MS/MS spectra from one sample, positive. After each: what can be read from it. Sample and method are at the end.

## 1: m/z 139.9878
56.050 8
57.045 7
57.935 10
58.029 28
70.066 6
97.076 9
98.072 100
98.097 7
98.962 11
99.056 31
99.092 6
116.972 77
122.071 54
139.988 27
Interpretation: No formula scored well. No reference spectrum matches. It comes off at 572 s.

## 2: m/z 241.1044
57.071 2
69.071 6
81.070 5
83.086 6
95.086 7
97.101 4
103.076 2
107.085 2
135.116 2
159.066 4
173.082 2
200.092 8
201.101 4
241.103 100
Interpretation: Fragments with one fitting formula: 103.076 C5H11O2+, 97.101 C7H13+, 95.086 C7H11+, 83.086 C6H11+, 81.070 C6H9+, 69.071 C5H9+, 57.071 C4H9+. No formula scored well. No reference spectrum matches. It comes off at 574 s.

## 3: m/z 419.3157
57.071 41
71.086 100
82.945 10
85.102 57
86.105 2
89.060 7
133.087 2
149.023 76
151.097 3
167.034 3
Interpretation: Likely formula C26H42O4 ([M+H]+, ion C26H43O4+). Likely class: Benzene and substituted derivatives. It comes off at 574 s.
Structure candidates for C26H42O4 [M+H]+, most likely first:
  Diisononyl phthalate, CC(C)CCCCCCOC(=O)c1ccccc1C(=O)OCCCCCCC(C)C, p=30%
  Bis(3,5,5-trimethylhexyl) phthalate, CC(CCOC(=O)c1ccccc1C(=O)OCCC(C)CC(C)(C)C)CC(C)(C)C, p=5%
  bis(2,4-dimethylheptyl) benzene-1,2-dicarboxylate, CCCC(C)CC(C)COC(=O)c1ccccc1C(=O)OCC(C)CC(C)CCC, p=3%
  other, p=62%
Assigned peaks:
  149.023 C8H5O3+
  85.102 C6H13+
  71.086 C5H11+
  57.071 C4H9+

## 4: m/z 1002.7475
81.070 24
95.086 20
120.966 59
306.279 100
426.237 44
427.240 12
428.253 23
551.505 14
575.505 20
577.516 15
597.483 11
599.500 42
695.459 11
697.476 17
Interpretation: Fragments with one fitting formula: 95.086 C7H11+, 81.070 C6H9+. No formula scored well. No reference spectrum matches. It comes off at 574 s.

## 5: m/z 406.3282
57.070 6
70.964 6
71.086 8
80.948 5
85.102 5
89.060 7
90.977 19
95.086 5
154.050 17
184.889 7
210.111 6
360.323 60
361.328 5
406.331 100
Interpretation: Neutral losses: CH2O2 to 360.323. Fragments with one fitting formula: 95.086 C7H11+, 89.060 C4H9O2+, 85.102 C6H13+, 71.086 C5H11+, 57.070 C4H9+. No formula scored well. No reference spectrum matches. It comes off at 575 s.

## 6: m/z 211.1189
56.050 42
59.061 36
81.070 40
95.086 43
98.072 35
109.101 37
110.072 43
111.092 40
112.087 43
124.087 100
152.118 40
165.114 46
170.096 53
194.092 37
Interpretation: Tentative composition C9H15N4O2+. It comes off at 575 s.
Assigned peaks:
  194.092 C9H12N3O2+ loss of NH3
  165.114 C8H13N4+ loss of CH2O2
  152.118 C8H14N3+ loss of CHNO2
  124.087 C6H10N3+ loss of C3H5NO2
  112.087 C5H10N3+ loss of C4H5NO2
  111.092 C6H11N2+
  110.072 C5H8N3+
  98.072 C4H8N3+
  95.086 C7H11+
  81.070 C6H9+
  59.061 C2H7N2+
  56.050 C3H6N+

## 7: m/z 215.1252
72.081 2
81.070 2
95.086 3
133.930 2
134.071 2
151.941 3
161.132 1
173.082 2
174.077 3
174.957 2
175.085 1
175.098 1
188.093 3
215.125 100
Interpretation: Fragments with one fitting formula: 134.071 C7H8N3+. No formula scored well. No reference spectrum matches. It comes off at 576 s.

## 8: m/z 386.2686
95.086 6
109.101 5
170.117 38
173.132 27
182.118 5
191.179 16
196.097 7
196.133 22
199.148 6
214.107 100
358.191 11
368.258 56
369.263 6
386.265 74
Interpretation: Neutral losses: H2O to 368.258. Fragments with one fitting formula: 173.132 C13H17+, 109.101 C8H13+, 95.086 C7H11+. No formula scored well. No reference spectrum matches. It comes off at 576 s.

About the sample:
Mass spectrometer: Q Exactive
Sample metadata: run type: standard; method: C18 positive ESI Q Exactive Plus
Study: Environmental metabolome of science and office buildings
